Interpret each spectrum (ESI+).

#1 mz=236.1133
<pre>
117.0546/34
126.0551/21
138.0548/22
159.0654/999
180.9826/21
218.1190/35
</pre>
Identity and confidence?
Likely triacetin, CC(=O)OCC(COC(C)=O)OC(C)=O (C9H14O6, [M+NH4]+). Observed at 43 s.
Possible structures for C9H14O6 [M+NH4]+ (probability): triacetin, CC(=O)OCC(COC(C)=O)OC(C)=O (81%); 1,1-diacetyloxypropan-2-yl acetate, CC(=O)OC(C)C(OC(C)=O)OC(C)=O (4%); not listed (15%)
Peak assignments: 159.0654 = C7H11O4+ loss of C2H7NO2

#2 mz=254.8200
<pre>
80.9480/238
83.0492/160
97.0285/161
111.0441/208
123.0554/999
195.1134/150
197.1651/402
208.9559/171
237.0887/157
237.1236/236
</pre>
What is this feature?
Reads as inorganic or metal-containing ion. A better scan would help confirm this. Observed at 38 s.

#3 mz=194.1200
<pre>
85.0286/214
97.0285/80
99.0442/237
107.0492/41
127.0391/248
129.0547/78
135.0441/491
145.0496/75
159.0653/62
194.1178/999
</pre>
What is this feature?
Not annotated. Observed at 56 s.

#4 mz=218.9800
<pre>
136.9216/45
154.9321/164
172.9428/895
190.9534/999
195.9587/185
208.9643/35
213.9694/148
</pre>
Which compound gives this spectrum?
Reads as inorganic or metal-containing ion. Observed at 44 s.

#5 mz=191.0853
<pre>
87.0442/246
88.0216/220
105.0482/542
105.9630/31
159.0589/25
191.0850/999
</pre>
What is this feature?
Likely formula C7H14N2O2S ([M+H]+, ion C7H15N2O2S+). Class: Carboxylic acids and derivatives. Observed at 41 s.
Peak assignments: 87.0442 = C4H7O2+; 88.0216 = C3H6NS+; 105.0482 = C3H9N2S+ loss of C4H6O2; 159.0589 = C6H11N2OS+ loss of CH4O; 191.0850 = C7H15N2O2S+ (precursor)

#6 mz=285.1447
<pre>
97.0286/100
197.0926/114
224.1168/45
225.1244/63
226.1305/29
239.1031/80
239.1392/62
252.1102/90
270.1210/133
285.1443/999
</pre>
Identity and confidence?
Likely Palythene, CC=CNC1=C(OC)C(=NCC(=O)O)CC(O)(CO)C1 (C13H20N2O5, [M+H]+). Class: Carboxylic acids and derivatives. Observed at 55 s.
Possible structures for C13H20N2O5 [M+H]+ (probability): Palythene, CC=CNC1=C(OC)C(=NCC(=O)O)CC(O)(CO)C1 (73%); not listed (27%)
Peak assignments: 97.0286 = C5H5O2+; 197.0926 = C9H13N2O3+ loss of C4H8O2; 225.1244 = C11H17N2O3+ from *N=C1CC(O)(CO)CC(NC=CC)=C1OC; 239.1031 = C11H15N2O4+ loss of C2H6O; 239.1392 = C12H19N2O3+ loss of CH2O2; 252.1102 = C12H16N2O4+•; 270.1210 = C12H18N2O5+•; 285.1443 = C13H21N2O5+ (precursor)

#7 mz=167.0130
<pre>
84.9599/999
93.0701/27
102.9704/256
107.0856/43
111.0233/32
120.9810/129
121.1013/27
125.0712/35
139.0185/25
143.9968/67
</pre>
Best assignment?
Reads as inorganic or metal-containing ion. Observed at 49 s.

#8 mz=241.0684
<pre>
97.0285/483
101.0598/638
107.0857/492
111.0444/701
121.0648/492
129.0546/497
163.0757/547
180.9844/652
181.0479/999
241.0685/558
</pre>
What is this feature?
Mass differences fit C2H4O2 to 181.0479. Low-mass fragments fit 129.0546 C6H9O3+, 111.0444 C6H7O2+, 101.0598 C5H9O2+, 97.0285 C5H5O2+. Observed at 50 s.

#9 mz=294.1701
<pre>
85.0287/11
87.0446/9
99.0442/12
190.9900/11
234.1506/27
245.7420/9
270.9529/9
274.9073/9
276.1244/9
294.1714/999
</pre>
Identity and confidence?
Composition C16H24NO4+; not identified further. A better scan would help confirm this. Observed at 44 s.

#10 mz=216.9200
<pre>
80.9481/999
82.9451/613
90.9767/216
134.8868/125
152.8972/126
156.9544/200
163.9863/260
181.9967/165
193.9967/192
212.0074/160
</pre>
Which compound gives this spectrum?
Reads as inorganic or metal-containing ion. Observed at 37 s.

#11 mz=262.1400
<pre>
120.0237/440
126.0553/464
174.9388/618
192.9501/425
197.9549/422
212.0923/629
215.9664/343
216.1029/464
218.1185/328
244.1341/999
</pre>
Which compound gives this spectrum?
Low-mass fragments fit 126.0553 C6H8NO2+. Observed at 43 s.

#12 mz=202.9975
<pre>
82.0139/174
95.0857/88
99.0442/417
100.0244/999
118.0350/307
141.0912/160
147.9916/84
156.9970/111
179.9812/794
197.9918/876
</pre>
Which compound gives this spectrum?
Reads as magnesium adduct ion (MgC4H7N2O4S+). Observed at 42 s.

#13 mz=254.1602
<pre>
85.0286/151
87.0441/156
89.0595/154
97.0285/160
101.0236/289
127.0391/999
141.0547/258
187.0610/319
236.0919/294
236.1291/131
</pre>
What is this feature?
Best ion formula, uncertain: C10H24NO6+. This spectrum alone may not be enough to confirm it. Observed at 54 s.
Possible structures for C10H20O6 [M+NH4]+ (probability): O=CCOCCOCCOCCOCCO (13%); OCCOCCOCCOCC1OCCO1 (in silico) (5%); not listed (82%)
Peak assignments: 85.0286 = C4H5O2+; 87.0441 = C4H7O2+; 89.0595 = C4H9O2+; 97.0285 = C5H5O2+; 101.0236 = C4H5O3+; 127.0391 = C6H7O3+; 141.0547 = C7H9O3+

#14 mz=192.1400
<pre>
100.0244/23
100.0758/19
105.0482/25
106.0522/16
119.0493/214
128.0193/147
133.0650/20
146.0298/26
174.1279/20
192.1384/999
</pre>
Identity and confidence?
Composition C12H18NO+; not identified further. Observed at 41 s.

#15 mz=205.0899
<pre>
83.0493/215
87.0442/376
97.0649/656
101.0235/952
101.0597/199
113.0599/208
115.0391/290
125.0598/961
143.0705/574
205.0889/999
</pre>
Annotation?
Likely formula C9H17O3S ([M]+, ion C9H17O3S+). Observed at 52 s.
Peak assignments: 83.0493 = C5H7O+; 87.0442 = C4H7O2+; 97.0649 = C6H9O+; 101.0235 = C4H5O3+; 101.0597 = C5H9O2+; 113.0599 = C6H9O2+ loss of C3H8OS; 115.0391 = C5H7O3+ loss of C4H10S; 125.0598 = C7H9O2+ loss of C2H8OS; 143.0705 = C7H11O3+ loss of C2H6S; 205.0889 = C9H17O3S+ (precursor)

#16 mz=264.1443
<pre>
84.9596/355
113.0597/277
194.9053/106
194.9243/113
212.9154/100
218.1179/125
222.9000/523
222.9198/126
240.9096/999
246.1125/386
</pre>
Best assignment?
Reads as inorganic or metal-containing ion. Observed at 46 s.

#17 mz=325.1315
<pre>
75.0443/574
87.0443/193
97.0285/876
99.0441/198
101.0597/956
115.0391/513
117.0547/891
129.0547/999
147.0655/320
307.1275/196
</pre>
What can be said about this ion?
Low-mass fragments fit 147.0655 C6H11O4+, 129.0547 C6H9O3+, 117.0547 C5H9O3+, 115.0391 C5H7O3+, 101.0597 C5H9O2+, 99.0441 C5H7O2+, 97.0285 C5H5O2+, 87.0443 C4H7O2+, 75.0443 C3H7O2+. Candidate ion formulas, none certain: C15H22N2O4P+, score 0.37; C13H25O7S+, score 0.15. Observed at 53 s.

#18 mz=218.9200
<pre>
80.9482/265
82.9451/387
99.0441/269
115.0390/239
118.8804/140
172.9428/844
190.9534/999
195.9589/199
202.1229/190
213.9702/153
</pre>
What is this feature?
Reads as inorganic or metal-containing ion. Observed at 38 s.

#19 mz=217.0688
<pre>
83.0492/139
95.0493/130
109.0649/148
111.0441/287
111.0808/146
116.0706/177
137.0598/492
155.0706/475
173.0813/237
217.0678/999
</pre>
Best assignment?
Likely formula C7H14O6 ([M+Na]+, ion C7H14NaO6+). Observed at 53 s.

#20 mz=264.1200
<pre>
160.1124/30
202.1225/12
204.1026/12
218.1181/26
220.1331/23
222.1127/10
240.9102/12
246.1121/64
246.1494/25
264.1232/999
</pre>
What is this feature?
No confident match or formula. Observed at 42 s.

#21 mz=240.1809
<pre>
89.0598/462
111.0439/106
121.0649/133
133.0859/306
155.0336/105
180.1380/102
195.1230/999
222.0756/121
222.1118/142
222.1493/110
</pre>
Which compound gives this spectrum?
Likely formula C10H22O5 ([M+NH4]+, ion C10H26NO5+). Observed at 60 s.
Possible structures for C10H22O5 [M+NH4]+ (probability): 3,6,9,12-Tetraoxatetradecan-1-ol, CCOCCOCCOCCOCCO (43%); not listed (57%)
Peak assignments: 89.0598 = C4H9O2+; 111.0439 = C6H7O2+; 121.0649 = C8H9O+; 195.1230 = C8H19O5+ loss of C2H7N

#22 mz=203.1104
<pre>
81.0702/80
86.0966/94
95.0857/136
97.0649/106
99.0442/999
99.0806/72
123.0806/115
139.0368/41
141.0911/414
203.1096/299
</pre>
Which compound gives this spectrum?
Best ion formula, uncertain: C10H19O2S+. Observed at 59 s.
Peak assignments: 81.0702 = C6H9+; 95.0857 = C7H11+; 97.0649 = C6H9O+; 99.0442 = C5H7O2+; 99.0806 = C6H11O+; 123.0806 = C8H11O+ loss of C2H8OS; 141.0911 = C8H13O2+ loss of C2H6S; 203.1096 = C10H19O2S+ (precursor)

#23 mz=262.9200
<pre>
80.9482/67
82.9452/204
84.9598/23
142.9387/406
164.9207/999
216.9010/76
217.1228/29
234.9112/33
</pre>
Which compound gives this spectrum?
Reads as inorganic or metal-containing ion. Observed at 37 s.

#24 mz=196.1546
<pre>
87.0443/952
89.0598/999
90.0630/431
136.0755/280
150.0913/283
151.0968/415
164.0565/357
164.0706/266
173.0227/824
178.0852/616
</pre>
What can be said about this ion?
Best ion formula, uncertain: C8H22NO4+. Observed at 61 s.

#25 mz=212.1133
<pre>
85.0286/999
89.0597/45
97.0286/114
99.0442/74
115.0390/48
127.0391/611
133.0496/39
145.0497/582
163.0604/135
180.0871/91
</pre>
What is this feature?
[M+NH4]+ of C7H14O6; a weak lead is Methyl beta-galactoside, COC1OC(CO)C(O)C(O)C1O or something close to it. Class: Organooxygen compounds. Observed at 51 s.
Possible structures for C7H14O6 [M+NH4]+ (probability): Methyl beta-galactoside, COC1OC(CO)C(O)C(O)C1O (51%); 1-(5-hydroxy-4-methoxy-1,3-dioxan-2-yl)ethane-1,2-diol, COC1OC(C(O)CO)OCC1O (11%); not listed (38%)
Peak assignments: 85.0286 = C4H5O2+; 89.0597 = C4H9O2+; 97.0286 = C5H5O2+; 99.0442 = C5H7O2+; 115.0390 = C5H7O3+ loss of C2H11NO3; 127.0391 = C6H7O3+ loss of CH11NO3; 145.0497 = C6H9O4+ loss of CH9NO2; 163.0604 = C6H11O5+ loss of CH7NO; 180.0871 = C6H14NO5+ loss of CH4O

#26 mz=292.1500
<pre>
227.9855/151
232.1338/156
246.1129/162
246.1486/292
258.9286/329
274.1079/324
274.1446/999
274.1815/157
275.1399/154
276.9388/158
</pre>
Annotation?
No confident match or formula. Observed at 43 s.

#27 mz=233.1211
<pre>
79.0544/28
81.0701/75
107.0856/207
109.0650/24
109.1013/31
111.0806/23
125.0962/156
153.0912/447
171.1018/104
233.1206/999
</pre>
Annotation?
Candidate ion formulas, none certain: C11H21O3S+, score 0.57. If C11H21O3S+: main product ions: 171.1018 C9H15O3+, 153.0912 C9H13O2+, 125.0962 C8H13O+, 111.0806 C7H11O+, 109.1013 C8H13+, 109.0650 C7H9O+, 107.0856 C8H11+, 81.0701 C6H9+, 79.0544 C6H7+. Observed at 57 s.

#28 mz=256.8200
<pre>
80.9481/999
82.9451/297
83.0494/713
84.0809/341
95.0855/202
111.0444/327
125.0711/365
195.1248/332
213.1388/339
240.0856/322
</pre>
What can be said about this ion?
Reads as inorganic or metal-containing ion. A better scan would help confirm this. Observed at 38 s.

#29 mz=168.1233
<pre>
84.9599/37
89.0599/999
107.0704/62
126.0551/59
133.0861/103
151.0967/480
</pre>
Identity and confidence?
Likely Triethylene glycol, OCCOCCOCCO (C6H14O4, [M+NH4]+). Class: Organooxygen compounds. Observed at 65 s.
Possible structures for C6H14O4 [M+NH4]+ (probability): Triethylene glycol, OCCOCCOCCO (80%); not listed (20%)
Peak assignments: 89.0599 = C4H9O2+ from *CCOCCO; 107.0704 = C4H11O3+ from *OCCOCCO; 133.0861 = C6H13O3+ loss of H2O + NH3; 151.0967 = C6H15O4+ loss of NH3

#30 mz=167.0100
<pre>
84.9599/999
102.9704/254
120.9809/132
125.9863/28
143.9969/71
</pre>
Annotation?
Reads as calcium adduct ion (CaC3H8N2O2Na+). Observed at 44 s.

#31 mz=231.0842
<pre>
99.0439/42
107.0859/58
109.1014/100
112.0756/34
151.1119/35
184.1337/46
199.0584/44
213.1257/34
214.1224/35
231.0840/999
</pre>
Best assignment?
Mass differences fit CH4O to 199.0584. Low-mass fragments fit 112.0756 C6H10NO+, 107.0859 C8H11+, 99.0439 C5H7O2+. Observed at 63 s.

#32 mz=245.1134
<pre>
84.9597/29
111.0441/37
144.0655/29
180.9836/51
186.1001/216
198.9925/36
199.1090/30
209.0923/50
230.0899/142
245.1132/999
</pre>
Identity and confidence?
Tentatively Palythine, COC1=C(NCC(=O)O)CC(O)(CO)CC1=N (C10H16N2O5, [M+H]+). Class: Carboxylic acids and derivatives. Observed at 45 s.
Possible structures for C10H16N2O5 [M+H]+ (probability): Palythine, COC1=C(NCC(=O)O)CC(O)(CO)CC1=N (53%); not listed (47%)
Peak assignments: 111.0441 = C6H7O2+; 144.0655 = C6H10NO3+; 209.0923 = C10H13N2O3+ loss of 2 H2O; 230.0899 = C9H14N2O5+•; 245.1132 = C10H17N2O5+ (precursor)

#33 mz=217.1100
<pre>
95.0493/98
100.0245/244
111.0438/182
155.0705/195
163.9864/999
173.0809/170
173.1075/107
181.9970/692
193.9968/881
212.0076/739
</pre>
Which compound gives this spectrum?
Low-mass fragments fit 173.1075 C11H13N2+, 95.0493 C6H7O+. Observed at 42 s.

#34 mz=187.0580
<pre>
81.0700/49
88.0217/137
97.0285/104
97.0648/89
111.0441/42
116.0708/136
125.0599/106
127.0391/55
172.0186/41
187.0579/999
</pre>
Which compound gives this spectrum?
Likely formula C6H12O5 ([M+Na]+, ion C6H12NaO5+). Observed at 51 s.

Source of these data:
Source given for the study: environmental samples
Instrument: Q Exactive
Run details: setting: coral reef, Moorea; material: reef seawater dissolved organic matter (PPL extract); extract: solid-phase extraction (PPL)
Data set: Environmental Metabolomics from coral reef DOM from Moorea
